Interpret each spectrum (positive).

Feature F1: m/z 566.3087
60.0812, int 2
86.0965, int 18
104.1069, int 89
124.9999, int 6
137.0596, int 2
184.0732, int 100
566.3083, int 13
Ion formula probably C26H49NO10P+. (p = 0.63). Retention time: 4.6 min.
Fragment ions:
  566.3083 C26H49NO10P+ precursor
  184.0732 C5H15NO4P+
  124.9999 C2H6O4P+
  104.1069 C5H14NO+
  86.0965 C5H12N+

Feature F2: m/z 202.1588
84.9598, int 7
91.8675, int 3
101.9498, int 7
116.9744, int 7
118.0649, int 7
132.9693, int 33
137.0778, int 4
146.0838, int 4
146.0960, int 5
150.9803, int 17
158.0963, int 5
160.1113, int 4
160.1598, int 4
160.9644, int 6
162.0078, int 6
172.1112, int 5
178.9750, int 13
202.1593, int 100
Ion formula probably C14H20N+. This scan alone may not settle the call. Retention time: 4.6 min.

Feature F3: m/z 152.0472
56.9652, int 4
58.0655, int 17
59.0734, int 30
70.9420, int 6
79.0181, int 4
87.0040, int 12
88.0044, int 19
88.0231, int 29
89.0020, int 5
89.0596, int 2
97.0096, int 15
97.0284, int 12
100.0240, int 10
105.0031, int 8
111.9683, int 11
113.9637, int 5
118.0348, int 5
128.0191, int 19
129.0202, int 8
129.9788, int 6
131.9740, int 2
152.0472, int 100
Ion formula probably C6H11KNO+. Another ion of the same compound would help confirm this. Retention time: 4.7 min.

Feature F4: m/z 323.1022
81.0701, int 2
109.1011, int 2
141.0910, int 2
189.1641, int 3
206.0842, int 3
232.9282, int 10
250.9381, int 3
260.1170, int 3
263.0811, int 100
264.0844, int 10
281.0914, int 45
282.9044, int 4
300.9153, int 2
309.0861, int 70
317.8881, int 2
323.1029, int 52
Tentatively COC(=O)c1cc2c([nH]c3ccccc32)c(-c2ccc(CO)o2)n1 (C18H14N2O4, [M+H]+). (p = 0.62). Retention time: 4.7 min.
Fragment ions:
  323.1029 C18H15N2O4+ precursor
  309.0861 C17H13N2O4+ (CH2 lost)
  281.0914 C16H13N2O3+ (C2H2O lost)
  263.0811 C16H11N2O2+ (C2H4O2 lost)
Structure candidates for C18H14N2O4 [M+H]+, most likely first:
  COC(=O)c1cc2c([nH]c3ccccc32)c(-c2ccc(CO)o2)n1 (0.62)
  not listed (0.38)

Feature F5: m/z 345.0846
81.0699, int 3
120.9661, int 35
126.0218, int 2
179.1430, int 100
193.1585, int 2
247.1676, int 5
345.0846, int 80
Ion formula C18H14N2NaO4+; adduct and structure open. Another ion of the same compound would help confirm this. Much of the strong signal is not assigned to this ion. Retention time: 4.7 min.

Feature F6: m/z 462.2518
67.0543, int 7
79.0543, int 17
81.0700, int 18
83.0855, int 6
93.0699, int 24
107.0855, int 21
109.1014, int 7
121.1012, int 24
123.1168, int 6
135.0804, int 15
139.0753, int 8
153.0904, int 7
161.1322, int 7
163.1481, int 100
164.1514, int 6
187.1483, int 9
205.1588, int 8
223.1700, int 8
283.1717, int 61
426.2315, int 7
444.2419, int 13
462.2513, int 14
Mass differences fit H2O to 444.2419. Ranked ion formulas (unconfirmed): C22H40NO7S+, score 0.58. If right, neutral C22H39NO7S, [M+H]+. Under C22H40NO7S+: peaks explained: 444.2419 C22H38NO6S+, 426.2315 C22H36NO5S+, 283.1717 C16H27O2S+, 223.1700 C14H23O2+, 205.1588 C14H21O+, 187.1483 C14H19+, 163.1481 C12H19+, 161.1322 C12H17+, 153.0904 C9H13O2+, 139.0753 C8H11O2+, 135.0804 C9H11O+, 123.1168 C9H15+, 121.1012 C9H13+, 109.1014 C8H13+, 107.0855 C8H11+, 93.0699 C7H9+, 83.0855 C6H11+, 81.0700 C6H9+, 79.0543 C6H7+, 67.0543 C5H7+. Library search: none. Retention time: 4.7 min.

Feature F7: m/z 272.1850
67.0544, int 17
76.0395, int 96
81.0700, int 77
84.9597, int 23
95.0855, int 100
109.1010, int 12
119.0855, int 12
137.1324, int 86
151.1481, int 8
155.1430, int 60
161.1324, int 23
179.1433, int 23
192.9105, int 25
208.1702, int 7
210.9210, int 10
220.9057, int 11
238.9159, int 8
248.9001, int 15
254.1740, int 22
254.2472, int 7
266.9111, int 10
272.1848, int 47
Tentatively the lipid FA 12:1;O amide of glycine (C14H25NO4, [M+H]+). (p = 0.63). Retention time: 4.7 min.
Fragment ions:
  272.1848 C14H26NO4+ precursor
  208.1702 C13H22NO+ (CH2O2 + H2O lost)
  179.1433 C12H19O+ (C2H7NO3 lost)
  161.1324 C12H17+ (C2H9NO4 lost)
  155.1430 C10H19O+ (C4H7NO3 lost)
  151.1481 C11H19+ (C3H7NO4 lost)
  137.1324 C10H17+ (C4H9NO4 lost)
  119.0855 C9H11+ (C5H15NO4 lost)
  109.1010 C8H13+ (C6H13NO4 lost)
  95.0855 C7H11+ (C7H15NO4 lost)
  81.0700 C6H9+ (C8H17NO4 lost)
  76.0395 C2H6NO2+ (C12H20O2 lost)
  67.0544 C5H7+

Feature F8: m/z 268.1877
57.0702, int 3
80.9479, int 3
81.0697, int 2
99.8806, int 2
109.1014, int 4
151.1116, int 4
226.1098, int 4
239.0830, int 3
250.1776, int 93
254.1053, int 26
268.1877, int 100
Mass differences fit H2O to 250.1776. Ranked ion formulas (unconfirmed): C13H27NNaO3+, score 0.13. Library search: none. Retention time: 4.7 min.

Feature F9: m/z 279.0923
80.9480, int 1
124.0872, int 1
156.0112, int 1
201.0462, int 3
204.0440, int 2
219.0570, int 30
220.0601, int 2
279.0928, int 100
Ion formula probably C18H16OP+. Retention time: 4.7 min.

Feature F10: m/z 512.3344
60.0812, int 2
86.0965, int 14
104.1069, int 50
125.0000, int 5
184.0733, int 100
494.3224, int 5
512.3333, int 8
Tentatively the lipid LPC 16:0;O (C24H50NO8P, [M+H]+). (p = 0.99). Retention time: 4.8 min.
Fragment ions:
  512.3333 C24H51NO8P+ precursor
  494.3224 C24H49NO7P+ (H2O lost)
  184.0733 C5H15NO4P+
  125.0000 C2H6O4P+
  104.1069 C5H14NO+
  86.0965 C5H12N+

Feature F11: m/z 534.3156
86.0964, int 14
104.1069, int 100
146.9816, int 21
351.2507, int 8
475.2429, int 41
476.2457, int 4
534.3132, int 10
Tentatively the lipid LPC 16:0;O (C24H50NO8P, [M+Na]+). (p = 0.97). Retention time: 4.8 min.
Fragment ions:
  534.3132 C24H50NNaO8P+ precursor
  475.2429 C21H41NaO8P+ (C3H9N lost)
  351.2507 C19H36NaO4+ (C5H14NO4P lost)
  146.9816 C2H5NaO4P+
  104.1069 C5H14NO+
  86.0964 C5H12N+

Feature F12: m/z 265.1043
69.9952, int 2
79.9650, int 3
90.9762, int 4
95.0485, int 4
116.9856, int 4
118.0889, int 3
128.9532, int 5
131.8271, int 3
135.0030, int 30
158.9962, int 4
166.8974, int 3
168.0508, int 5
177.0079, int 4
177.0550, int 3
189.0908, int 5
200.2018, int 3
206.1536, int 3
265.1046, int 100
Ion formula probably C12H18NaO5+. Another ion of the same compound would help confirm this. Retention time: 4.8 min.

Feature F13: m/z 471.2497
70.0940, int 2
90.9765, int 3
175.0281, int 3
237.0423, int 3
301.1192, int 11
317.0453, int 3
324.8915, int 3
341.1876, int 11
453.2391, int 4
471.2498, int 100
Ion formula probably C21H40N2NaO6S+. (p = 0.72). Retention time: 4.9 min.
Fragment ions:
  471.2498 C21H40N2NaO6S+ precursor
  453.2391 C21H38N2NaO5S+ (H2O lost)
  341.1876 C15H30N2NaO3S+ (C6H10O3 lost)
  301.1192 C11H22N2NaO4S+ (C10H18O2 lost)
Structure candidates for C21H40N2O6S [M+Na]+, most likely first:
  CCCCCCCC(O)CC(=O)SCCNC(=O)CCNC(=O)C(O)C(C)(C)CO (in silico) (0.11)
  not listed (0.89)

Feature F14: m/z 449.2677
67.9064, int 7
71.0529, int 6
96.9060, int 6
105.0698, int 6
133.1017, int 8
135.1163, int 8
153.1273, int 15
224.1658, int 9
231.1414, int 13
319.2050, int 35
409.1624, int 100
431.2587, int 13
Ion formula probably C21H41N2O6S+. Another ion of the same compound would help confirm this. Much of the strong signal is not assigned to this ion. Retention time: 4.9 min.

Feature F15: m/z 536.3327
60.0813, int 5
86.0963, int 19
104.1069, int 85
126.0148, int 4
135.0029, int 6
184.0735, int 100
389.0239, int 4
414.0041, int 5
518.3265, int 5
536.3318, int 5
Tentatively the lipid LPC 18:2;O (C26H50NO8P, [M+H]+). (p = 0.95). Retention time: 4.9 min.
Fragment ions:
  536.3318 C26H51NO8P+ precursor
  184.0735 C5H15NO4P+
  104.1069 C5H14NO+
  86.0963 C5H12N+
  60.0813 C3H10N+

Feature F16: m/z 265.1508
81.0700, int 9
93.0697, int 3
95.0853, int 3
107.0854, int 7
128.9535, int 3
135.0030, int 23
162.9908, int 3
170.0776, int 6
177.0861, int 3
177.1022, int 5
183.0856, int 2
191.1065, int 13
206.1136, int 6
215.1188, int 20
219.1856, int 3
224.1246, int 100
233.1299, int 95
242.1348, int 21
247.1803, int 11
Small ions: 107.0854 C8H11+, 81.0700 C6H9+. No confident formula. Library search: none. Retention time: 5.0 min.

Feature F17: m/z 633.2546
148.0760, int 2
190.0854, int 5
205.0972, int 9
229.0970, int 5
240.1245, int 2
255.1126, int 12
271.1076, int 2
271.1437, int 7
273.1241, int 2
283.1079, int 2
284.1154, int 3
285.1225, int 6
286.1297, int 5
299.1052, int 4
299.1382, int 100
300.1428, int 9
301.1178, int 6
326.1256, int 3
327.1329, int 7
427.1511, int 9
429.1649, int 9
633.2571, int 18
Ion formula probably C33H37N4O9+. (p = 0.66). Retention time: 5.0 min.
Fragment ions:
  633.2571 C33H37N4O9+ precursor
  429.1649 C22H25N2O7+
  427.1511 C22H23N2O7+
  327.1329 C18H19N2O4+
  301.1178 C16H17N2O4+
  299.1382 C17H19N2O3+
  285.1225 C16H17N2O3+
  271.1437 C16H19N2O2+
  255.1126 C15H15N2O2+
  229.0970 C13H13N2O2+
  205.0972 C11H13N2O2+
  190.0854 C11H12NO2+

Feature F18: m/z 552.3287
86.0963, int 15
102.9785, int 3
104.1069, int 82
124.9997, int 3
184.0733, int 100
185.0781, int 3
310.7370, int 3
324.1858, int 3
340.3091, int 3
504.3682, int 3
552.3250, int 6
Tentatively the lipid LPC 18:2;O2 (C26H50NO9P, [M+H]+). (p = 0.91). Retention time: 5.0 min.
Fragment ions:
  552.3250 C26H51NO9P+ precursor
  184.0733 C5H15NO4P+
  104.1069 C5H14NO+
  86.0963 C5H12N+

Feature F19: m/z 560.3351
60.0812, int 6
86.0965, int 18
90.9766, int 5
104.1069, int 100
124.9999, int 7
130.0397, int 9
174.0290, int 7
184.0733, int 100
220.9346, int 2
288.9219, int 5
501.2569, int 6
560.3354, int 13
Small ions: 130.0397 C7H4N3+, 104.1069 C5H14NO+, 86.0965 C5H12N+, 60.0812 C3H10N+. No confident formula. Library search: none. Retention time: 5.0 min.

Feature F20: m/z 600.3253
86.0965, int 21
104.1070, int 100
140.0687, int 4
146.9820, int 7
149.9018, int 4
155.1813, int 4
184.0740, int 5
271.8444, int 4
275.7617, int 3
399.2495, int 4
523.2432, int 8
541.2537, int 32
Mass differences fit C3H9N to 541.2537. Small ions: 104.1070 C5H14NO+, 86.0965 C5H12N+. No confident formula. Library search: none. Retention time: 5.1 min.

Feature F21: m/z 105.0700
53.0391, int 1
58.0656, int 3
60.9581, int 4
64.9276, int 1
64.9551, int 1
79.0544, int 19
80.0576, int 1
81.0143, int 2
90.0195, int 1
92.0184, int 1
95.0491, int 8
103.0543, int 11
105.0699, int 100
Ion formula C8H9+; adduct and structure open. This scan alone may not settle the call. Retention time: 5.1 min.

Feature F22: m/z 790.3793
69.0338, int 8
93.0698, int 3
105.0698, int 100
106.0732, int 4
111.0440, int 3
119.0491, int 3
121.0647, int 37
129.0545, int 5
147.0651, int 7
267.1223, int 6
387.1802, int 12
Ion formula probably C44H56NO12+. Another ion of the same compound would help confirm this. (p = 0.71). Retention time: 5.1 min.
Fragment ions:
  387.1802 C22H27O6+
  267.1223 C14H19O5+
  147.0651 C6H11O4+
  129.0545 C6H9O3+
  121.0647 C8H9O+
  105.0698 C8H9+
  69.0338 C4H5O+
